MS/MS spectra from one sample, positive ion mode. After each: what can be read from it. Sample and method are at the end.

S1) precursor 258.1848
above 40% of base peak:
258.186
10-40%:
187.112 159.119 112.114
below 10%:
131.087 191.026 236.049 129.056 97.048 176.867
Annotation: Tentatively 1-(2,3-dihydro-1H-inden-5-yl)-2-pyrrolidin-1-ylbutan-1-one, CCC(C(=O)c1ccc2c(c1)CCC2)N1CCCC1 or a related isomer (C17H23NO, [M+H]+). (p = 0.51). Elutes at 47 s.
Chance of each structure for C17H23NO [M+H]+: 0.39 1-(2,3-dihydro-1H-inden-5-yl)-2-pyrrolidin-1-ylbutan-1-one, CCC(C(=O)c1ccc2c(c1)CCC2)N1CCCC1; 0.61 none of these

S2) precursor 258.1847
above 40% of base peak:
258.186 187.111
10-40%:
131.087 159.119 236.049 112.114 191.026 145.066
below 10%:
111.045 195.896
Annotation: By mass alone: 112.114 C7H14N+. No formula scored well. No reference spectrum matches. Elutes at 130 s.

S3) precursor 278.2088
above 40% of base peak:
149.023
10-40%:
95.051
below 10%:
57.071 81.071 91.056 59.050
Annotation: By mass alone: 81.071 C6H9+, 59.050 C3H7O+, 57.071 C4H9+. No formula scored well. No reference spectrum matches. Elutes at 687 s.

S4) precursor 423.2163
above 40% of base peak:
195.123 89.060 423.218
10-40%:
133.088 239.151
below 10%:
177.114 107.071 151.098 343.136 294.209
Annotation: By mass alone: 89.060 C4H9O2+. Commonly read as 89.060 (polyethylene glycol unit), though other structures fit. Tentative formulas, best first: C18H35N2O7S+, score 0.16. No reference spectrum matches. Elutes at 700 s.

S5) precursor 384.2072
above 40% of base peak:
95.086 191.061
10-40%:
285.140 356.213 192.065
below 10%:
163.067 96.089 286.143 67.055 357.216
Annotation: Losses from the precursor: CO to 356.213. By mass alone: 95.086 C7H11+, 67.055 C5H7+. No formula scored well. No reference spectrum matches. Elutes at 705 s.

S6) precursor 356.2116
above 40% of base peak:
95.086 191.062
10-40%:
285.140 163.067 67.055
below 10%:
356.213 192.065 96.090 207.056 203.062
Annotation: By mass alone: 95.086 C7H11+, 67.055 C5H7+. No formula scored well. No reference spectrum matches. Elutes at 705 s.

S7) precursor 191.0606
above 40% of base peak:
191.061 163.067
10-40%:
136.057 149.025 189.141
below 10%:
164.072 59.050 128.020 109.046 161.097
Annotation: Losses from the precursor: CO to 163.067. By mass alone: 59.050 C3H7O+. No formula scored well. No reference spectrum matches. Elutes at 705 s.

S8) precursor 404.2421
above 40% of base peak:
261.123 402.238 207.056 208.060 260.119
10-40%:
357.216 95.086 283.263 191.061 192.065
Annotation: By mass alone: 95.086 C7H11+. No formula scored well. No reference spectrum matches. Elutes at 706 s.

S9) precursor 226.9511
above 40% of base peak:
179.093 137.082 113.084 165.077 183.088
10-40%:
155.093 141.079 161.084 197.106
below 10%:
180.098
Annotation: Reads as salt cluster ion (C3H3O6Na4+). A better scan would help confirm this. (p = 0.95). Elutes at 720 s.

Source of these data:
Organism listed for the study: Law enforcement seizures, Powder
This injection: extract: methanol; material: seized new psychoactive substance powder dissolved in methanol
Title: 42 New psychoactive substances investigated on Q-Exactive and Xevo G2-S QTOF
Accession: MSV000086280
